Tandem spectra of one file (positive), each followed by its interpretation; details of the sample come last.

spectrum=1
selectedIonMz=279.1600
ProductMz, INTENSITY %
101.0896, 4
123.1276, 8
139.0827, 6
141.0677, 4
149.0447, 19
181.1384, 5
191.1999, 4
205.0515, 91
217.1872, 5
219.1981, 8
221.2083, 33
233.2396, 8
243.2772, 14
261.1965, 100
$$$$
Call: Composition C16H23O4+; not identified further. A better scan would help confirm this. Some main peaks are unassigned, so the spectrum may be mixed. RT = 287 s

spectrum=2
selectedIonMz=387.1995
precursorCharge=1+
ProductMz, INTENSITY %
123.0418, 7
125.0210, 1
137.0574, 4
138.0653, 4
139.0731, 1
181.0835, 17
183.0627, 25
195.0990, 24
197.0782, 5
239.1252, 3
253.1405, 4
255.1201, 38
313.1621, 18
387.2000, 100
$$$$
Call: C17H32NaO8+; most likely C17H32O8 as [M+Na]+. No structure assigned. RT = 247 s.
Fragment ions: 123.0418 C5H8NaO2+; 137.0574 C6H10NaO2+; 181.0835 C8H14NaO3+; 183.0627 C7H12NaO4+; 195.0990 C9H16NaO3+; 197.0782 C8H14NaO4+; 239.1252 C11H20NaO4+; 253.1405 C12H22NaO4+; 255.1201 C11H20NaO5+; 313.1621 C14H26NaO6+ (C3H6O2 lost); 387.2000 C17H32NaO8+ precursor

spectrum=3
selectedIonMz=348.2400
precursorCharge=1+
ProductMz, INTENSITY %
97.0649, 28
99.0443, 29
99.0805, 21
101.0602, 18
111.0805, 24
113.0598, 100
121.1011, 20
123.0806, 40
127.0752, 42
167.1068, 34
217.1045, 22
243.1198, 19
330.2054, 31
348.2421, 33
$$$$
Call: Best ion formula, uncertain: C17H34NO6+. RT = 256 s.
Fragment ions: 97.0649 C6H9O+; 99.0443 C5H7O2+; 99.0805 C6H11O+; 101.0602 C5H9O2+; 111.0805 C7H11O+; 113.0598 C6H9O2+; 121.1011 C9H13+; 123.0806 C8H11O+; 127.0752 C7H11O2+; 167.1068 C10H15O2+; 348.2421 C17H34NO6+ precursor

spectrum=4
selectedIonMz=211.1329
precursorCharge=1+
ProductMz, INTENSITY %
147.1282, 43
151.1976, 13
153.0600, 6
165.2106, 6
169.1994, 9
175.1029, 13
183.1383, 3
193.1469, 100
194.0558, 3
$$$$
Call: Composition C12H19O3+; not identified further. A better scan would help confirm this. Some main peaks are unassigned, so the spectrum may be mixed. RT = 262 s

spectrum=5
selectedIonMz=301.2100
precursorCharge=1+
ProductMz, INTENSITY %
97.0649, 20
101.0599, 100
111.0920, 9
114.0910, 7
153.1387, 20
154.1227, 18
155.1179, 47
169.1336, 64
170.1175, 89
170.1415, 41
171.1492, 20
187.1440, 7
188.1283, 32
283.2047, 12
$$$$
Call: Candidate ion formulas, none certain: C15H29N2O4+ (92% of fragment height). Low-mass fragments fit 153.1387 C9H17N2+. RT = 285 s

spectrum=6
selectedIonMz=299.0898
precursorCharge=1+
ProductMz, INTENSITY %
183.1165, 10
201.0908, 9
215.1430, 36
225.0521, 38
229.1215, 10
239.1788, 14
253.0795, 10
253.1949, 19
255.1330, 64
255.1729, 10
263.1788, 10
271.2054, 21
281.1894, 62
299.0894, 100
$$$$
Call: Not annotated. RT = 244 s

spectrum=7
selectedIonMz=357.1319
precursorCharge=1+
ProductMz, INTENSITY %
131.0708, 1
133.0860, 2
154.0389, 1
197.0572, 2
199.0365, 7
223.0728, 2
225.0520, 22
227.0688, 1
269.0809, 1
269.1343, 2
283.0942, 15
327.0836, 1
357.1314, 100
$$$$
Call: Candidate ion formulas, none certain: C18H22NaO6+ (100% of fragment height). RT = 240 s

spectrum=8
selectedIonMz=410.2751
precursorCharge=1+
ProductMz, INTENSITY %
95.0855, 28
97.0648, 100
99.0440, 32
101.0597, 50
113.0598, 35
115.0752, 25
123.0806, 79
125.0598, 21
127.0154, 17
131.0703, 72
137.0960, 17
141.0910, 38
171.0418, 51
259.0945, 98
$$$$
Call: Low-mass fragments fit 95.0855 C7H11+. RT = 260 s

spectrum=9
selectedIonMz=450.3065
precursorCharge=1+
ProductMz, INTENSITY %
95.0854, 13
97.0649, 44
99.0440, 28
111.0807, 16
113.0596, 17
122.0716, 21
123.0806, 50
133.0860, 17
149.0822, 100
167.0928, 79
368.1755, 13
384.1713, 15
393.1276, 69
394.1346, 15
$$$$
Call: Low-mass fragments fit 95.0854 C7H11+. RT = 300 s

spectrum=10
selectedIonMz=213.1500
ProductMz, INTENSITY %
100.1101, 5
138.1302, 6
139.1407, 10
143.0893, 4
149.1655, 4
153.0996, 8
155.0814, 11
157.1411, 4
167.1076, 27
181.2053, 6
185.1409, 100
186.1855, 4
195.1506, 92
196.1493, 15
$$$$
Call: Best ion formula, uncertain: C12H21O3+. A better scan would help confirm this. Some main peaks are unassigned, so the spectrum may be mixed. RT = 299 s

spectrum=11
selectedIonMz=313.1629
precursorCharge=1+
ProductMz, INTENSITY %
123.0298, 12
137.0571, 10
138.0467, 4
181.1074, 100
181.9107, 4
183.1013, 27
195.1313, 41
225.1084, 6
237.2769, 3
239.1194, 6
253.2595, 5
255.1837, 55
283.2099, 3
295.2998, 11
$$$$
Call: C14H26NaO6+; most likely C14H26O6 as [M+Na]+. No structure assigned. A better scan would help confirm this. RT = 240 s.
Fragment ions: 123.0298 C3H7O5+; 137.0571 C6H10NaO2+; 181.1074 C7H17O5+; 183.1013 C10H15O3+; 225.1084 C10H18NaO4+ (C4H8O2 lost)

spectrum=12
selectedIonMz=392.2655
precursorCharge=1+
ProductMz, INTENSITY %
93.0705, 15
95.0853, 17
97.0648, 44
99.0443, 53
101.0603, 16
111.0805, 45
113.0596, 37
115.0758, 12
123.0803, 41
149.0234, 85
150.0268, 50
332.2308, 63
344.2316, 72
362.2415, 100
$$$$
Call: C19H38NO7+; most likely C19H34O7 as [M+NH4]+. No structure assigned. A better scan would help confirm this. RT = 282 s.
Fragment ions: 93.0705 C7H9+; 95.0853 C7H11+; 97.0648 C6H9O+; 99.0443 C5H7O2+; 101.0603 C5H9O2+; 111.0805 C7H11O+; 113.0596 C6H9O2+; 115.0758 C6H11O2+; 123.0803 C8H11O+; 149.0234 C8H5O3+

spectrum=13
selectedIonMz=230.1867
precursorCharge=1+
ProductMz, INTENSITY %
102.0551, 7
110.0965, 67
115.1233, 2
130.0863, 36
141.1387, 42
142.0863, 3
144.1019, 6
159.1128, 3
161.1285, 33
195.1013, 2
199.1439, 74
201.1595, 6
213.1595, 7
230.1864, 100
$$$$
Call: C11H24N3O2+; most likely C11H23N3O2 as [M+H]+. No structure assigned. RT = 240 s.
Fragment ions: 102.0551 C4H8NO2+; 110.0965 C7H12N+; 130.0863 C6H12NO2+; 141.1387 C8H17N2+ (C3H7NO2 lost); 142.0863 C7H12NO2+ (C4H12N2 lost); 144.1019 C7H14NO2+ (C4H10N2 lost); 159.1128 C7H15N2O2+ (C4H9N lost); 161.1285 C7H17N2O2+ (C4H7N lost); 199.1439 C10H19N2O2+ (CH5N lost); 201.1595 C10H21N2O2+ (CH3N lost); 213.1595 C11H21N2O2+ (NH3 lost); 230.1864 C11H24N3O2+ precursor

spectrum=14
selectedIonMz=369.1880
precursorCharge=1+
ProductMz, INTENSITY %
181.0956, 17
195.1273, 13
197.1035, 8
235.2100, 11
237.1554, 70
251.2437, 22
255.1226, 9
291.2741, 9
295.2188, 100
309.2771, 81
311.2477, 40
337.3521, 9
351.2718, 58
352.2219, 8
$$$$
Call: Best ion formula, uncertain: C17H30NaO7+. A better scan would help confirm this. Some main peaks are unassigned, so the spectrum may be mixed. RT = 278 s

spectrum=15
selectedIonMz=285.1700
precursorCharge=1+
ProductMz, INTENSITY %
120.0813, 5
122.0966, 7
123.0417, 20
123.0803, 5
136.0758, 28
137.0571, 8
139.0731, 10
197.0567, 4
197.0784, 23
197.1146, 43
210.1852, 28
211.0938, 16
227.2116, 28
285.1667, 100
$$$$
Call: Low-mass fragments fit 122.0966 C8H12N+, 120.0813 C8H10N+. RT = 263 s

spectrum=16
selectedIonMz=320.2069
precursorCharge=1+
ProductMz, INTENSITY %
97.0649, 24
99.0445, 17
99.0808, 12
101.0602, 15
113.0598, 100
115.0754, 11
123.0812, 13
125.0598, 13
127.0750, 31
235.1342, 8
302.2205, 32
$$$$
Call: C15H30NO6+; most likely C15H26O6 as [M+NH4]+. No structure assigned. RT = 255 s.
Fragment ions: 97.0649 C6H9O+; 99.0445 C5H7O2+; 99.0808 C6H11O+; 101.0602 C5H9O2+; 113.0598 C6H9O2+; 115.0754 C6H11O2+; 123.0812 C8H11O+; 125.0598 C7H9O2+; 127.0750 C7H11O2+; 235.1342 C14H19O3+ (CH11NO3 lost)
Chance of each structure for C15H26O6 [M+NH4]+: CC1(C)OCC(C2OC(C)(C)OC2C2COC(C)(C)O2)O1: 10%; other: 90%

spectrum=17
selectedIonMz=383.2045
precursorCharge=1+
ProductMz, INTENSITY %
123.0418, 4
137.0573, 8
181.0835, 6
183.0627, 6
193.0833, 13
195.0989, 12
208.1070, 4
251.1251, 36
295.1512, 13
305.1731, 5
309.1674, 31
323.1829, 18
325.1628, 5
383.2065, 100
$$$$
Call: C18H32NaO7+; most likely C18H32O7 as [M+Na]+. No structure assigned. RT = 286 s.
Fragment ions: 123.0418 C5H8NaO2+; 137.0573 C6H10NaO2+; 181.0835 C8H14NaO3+; 183.0627 C7H12NaO4+; 193.0833 C9H14NaO3+; 195.0989 C9H16NaO3+; 251.1251 C12H20NaO4+; 295.1512 C14H24NaO5+ (C4H8O2 lost); 309.1674 C15H26NaO5+ (C3H6O2 lost); 323.1829 C16H28NaO5+ (C2H4O2 lost); 383.2065 C18H32NaO7+ precursor

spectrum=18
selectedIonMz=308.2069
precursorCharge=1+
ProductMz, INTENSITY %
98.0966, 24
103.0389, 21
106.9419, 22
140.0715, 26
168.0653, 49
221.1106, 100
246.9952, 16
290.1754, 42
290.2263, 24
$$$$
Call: Low-mass fragments fit 103.0389 C4H7O3+, 98.0966 C6H12N+. RT = 258 s

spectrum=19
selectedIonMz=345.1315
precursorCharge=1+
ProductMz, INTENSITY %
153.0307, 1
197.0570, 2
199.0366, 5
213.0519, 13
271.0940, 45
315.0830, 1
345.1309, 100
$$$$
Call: Candidate ion formulas, none certain: C12H26O9P+ (79% of fragment height). RT = 250 s

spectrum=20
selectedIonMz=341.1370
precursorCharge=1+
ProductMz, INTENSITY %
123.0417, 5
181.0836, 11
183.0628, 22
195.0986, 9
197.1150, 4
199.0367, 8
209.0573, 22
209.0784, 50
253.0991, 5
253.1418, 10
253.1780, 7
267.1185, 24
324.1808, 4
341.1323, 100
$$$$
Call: Best ion formula, uncertain: C15H26KO6+. Another ion of the same compound would help confirm this. RT = 251 s

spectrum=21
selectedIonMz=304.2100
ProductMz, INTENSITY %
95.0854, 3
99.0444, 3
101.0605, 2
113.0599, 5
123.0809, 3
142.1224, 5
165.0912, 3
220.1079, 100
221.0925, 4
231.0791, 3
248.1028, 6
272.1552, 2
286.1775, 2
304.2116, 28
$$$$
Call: Candidate ion formulas, none certain: C15H30NO5+ (41% of fragment height). RT = 287 s

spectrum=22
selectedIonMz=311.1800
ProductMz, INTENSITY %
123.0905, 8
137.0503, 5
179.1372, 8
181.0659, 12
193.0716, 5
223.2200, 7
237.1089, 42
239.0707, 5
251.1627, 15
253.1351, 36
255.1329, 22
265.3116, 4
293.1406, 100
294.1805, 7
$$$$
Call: Best ion formula, uncertain: C15H28NaO5+. A better scan would help confirm this. Some main peaks are unassigned, so the spectrum may be mixed. RT = 277 s

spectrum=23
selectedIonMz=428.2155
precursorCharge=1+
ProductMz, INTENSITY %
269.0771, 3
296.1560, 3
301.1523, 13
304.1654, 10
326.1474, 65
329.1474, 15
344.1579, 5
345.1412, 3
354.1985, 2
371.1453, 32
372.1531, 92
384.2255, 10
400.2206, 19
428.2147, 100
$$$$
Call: Mass differences fit CO to 400.2206, CO2 to 384.2255, C4H8 to 372.1531. RT = 295 s

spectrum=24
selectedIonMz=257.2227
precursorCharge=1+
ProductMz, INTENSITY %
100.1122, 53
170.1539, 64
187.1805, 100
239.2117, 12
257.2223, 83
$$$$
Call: C14H29N2O2+; most likely C14H28N2O2 as [M+H]+. No structure assigned. RT = 272 s.
Fragment ions: 100.1122 C6H14N+; 170.1539 C10H20NO+ (C4H9NO lost); 187.1805 C10H23N2O+ (C4H6O lost); 239.2117 C14H27N2O+ (H2O lost); 257.2223 C14H29N2O2+ precursor
Chance of each structure for C14H28N2O2 [M+H]+: N-[6-(butanoylamino)hexyl]butanamide, CCCC(=O)NCCCCCCNC(=O)CCC: 30%; other: 70%

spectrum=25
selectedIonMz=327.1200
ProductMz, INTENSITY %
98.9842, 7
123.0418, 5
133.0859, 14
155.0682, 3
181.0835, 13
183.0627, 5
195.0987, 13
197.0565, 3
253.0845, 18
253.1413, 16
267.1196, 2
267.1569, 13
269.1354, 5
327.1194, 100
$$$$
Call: Best ion formula, uncertain: C17H20NaO5+. RT = 249 s.
Fragment ions: 123.0418 C5H8NaO2+; 155.0682 C6H12NaO3+; 181.0835 C8H14NaO3+; 183.0627 C7H12NaO4+; 195.0987 C9H16NaO3+; 197.0565 C11H10NaO2+; 327.1194 C17H20NaO5+ precursor

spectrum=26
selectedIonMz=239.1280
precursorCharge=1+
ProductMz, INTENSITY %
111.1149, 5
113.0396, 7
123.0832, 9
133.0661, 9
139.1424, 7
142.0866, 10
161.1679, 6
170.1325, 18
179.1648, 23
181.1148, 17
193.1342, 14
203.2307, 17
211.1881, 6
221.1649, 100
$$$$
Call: Composition C13H19O4+; not identified further. A better scan would help confirm this. Some main peaks are unassigned, so the spectrum may be mixed. RT = 284 s

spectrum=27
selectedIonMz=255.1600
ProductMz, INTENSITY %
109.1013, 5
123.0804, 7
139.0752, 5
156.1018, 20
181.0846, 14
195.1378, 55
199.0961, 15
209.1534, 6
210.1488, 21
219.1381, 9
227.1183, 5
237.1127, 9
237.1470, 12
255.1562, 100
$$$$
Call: Mass differences fit 2 H2O to 219.1381. Low-mass fragments fit 109.1013 C8H13+. RT = 301 s

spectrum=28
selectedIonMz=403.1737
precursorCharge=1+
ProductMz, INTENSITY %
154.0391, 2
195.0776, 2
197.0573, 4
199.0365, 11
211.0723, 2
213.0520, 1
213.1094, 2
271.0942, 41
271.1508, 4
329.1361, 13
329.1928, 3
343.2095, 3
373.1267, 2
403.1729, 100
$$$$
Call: Candidate ion formulas, none certain: C20H28NaO7+ (89% of fragment height). RT = 238 s

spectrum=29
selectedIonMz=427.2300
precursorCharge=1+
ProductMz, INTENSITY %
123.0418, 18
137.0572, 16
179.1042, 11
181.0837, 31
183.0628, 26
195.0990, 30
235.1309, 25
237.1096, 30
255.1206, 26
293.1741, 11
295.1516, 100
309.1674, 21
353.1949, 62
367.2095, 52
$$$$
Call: Candidate ion formulas, none certain: C20H36NaO8+ (100% of fragment height). Mass differences fit C2H4O2 to 367.2095. RT = 297 s

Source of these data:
Source: Mus musculus; MERS coronavirus
Instrument: LTQ Orbitrap Velos
Time: day 7
Dose: 5x10^6 pfu
Strain: C57BL/6J-hDPP4
Treatment: icMERS-CoV MA1 infection, 5x10^6 pfu
Material: lung
Method: lipidomics LC-MS/MS positive mode, LTQ Orbitrap Velos, HSS T3
Dataset: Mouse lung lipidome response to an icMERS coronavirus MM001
